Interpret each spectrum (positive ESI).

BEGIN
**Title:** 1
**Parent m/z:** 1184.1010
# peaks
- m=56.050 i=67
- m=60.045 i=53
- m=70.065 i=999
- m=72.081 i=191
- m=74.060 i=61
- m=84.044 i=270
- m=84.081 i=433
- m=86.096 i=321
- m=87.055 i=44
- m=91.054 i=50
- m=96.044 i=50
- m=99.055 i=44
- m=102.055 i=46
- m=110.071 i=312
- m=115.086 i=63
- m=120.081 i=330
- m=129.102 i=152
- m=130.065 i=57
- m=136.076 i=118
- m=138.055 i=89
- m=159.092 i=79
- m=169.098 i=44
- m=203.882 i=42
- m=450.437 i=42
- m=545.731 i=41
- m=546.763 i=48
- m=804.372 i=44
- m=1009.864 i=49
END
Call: Low-mass fragments fit 159.092 C10H11N2+, 138.055 C7H8NO2+, 136.076 C8H10NO+, 130.065 C9H8N+, 115.086 C5H11N2O+, 110.071 C5H8N3+, 96.044 C5H6NO+, 91.054 C7H7+, 86.096 C5H12N+, 84.081 C5H10N+, 84.044 C4H6NO+, 74.060 C3H8NO+, 72.081 C4H10N+, 70.065 C4H8N+, 60.045 C2H6NO+, 56.050 C3H6N+. Often a marker: 110.071 (histidine immonium), 86.096 (leucine or isoleucine immonium), 84.081 (lysine or pipecolate immonium); isomers are possible. Retention 5.4 min.

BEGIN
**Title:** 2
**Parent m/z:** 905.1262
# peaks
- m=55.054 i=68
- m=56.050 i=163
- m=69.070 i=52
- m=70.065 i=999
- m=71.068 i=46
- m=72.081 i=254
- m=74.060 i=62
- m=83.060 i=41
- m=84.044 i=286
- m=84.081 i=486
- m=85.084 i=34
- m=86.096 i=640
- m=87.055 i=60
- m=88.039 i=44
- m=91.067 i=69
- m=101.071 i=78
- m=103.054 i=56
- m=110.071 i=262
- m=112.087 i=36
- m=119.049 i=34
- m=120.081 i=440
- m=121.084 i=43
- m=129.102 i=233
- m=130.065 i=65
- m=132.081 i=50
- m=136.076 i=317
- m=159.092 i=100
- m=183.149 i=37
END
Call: Low-mass fragments fit 159.092 C10H11N2+, 136.076 C8H10NO+, 132.081 C9H10N+, 130.065 C9H8N+, 110.071 C5H8N3+, 103.054 C8H7+, 101.071 C4H9N2O+, 87.055 C3H7N2O+, 86.096 C5H12N+, 84.081 C5H10N+, 84.044 C4H6NO+, 74.060 C3H8NO+, 72.081 C4H10N+, 70.065 C4H8N+, 69.070 C5H9+, 56.050 C3H6N+, 55.054 C4H7+. Often a marker: 136.076 (tyrosine immonium), 110.071 (histidine immonium), 86.096 (leucine or isoleucine immonium); isomers are possible. Retention 5.4 min.

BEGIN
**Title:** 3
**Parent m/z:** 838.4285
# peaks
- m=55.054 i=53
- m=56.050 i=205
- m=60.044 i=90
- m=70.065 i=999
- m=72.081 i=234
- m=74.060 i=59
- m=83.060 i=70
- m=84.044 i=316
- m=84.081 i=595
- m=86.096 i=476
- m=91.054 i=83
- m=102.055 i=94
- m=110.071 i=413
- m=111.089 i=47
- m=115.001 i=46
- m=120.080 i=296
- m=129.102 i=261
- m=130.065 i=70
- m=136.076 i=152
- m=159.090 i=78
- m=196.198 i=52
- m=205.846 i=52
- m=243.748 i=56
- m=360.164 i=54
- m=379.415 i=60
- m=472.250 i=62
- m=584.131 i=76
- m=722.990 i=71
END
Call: Low-mass fragments fit 136.076 C8H10NO+, 130.065 C9H8N+, 110.071 C5H8N3+, 102.055 C4H8NO2+, 91.054 C7H7+, 86.096 C5H12N+, 84.081 C5H10N+, 84.044 C4H6NO+, 83.060 C4H7N2+, 74.060 C3H8NO+, 72.081 C4H10N+, 70.065 C4H8N+, 60.044 C2H6NO+, 56.050 C3H6N+, 55.054 C4H7+. Often a marker: 136.076 (tyrosine immonium), 110.071 (histidine immonium), 86.096 (leucine or isoleucine immonium); isomers are possible. Retention 5.4 min.

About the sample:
Sample origin: Mus musculus
MS platform: Q Exactive
Material: liver
Extract: 70% methanol
Genotype: wild type
Data set: BAAT knockout mouse metabolome
Keywords: Mouse, bile acid, BAAT
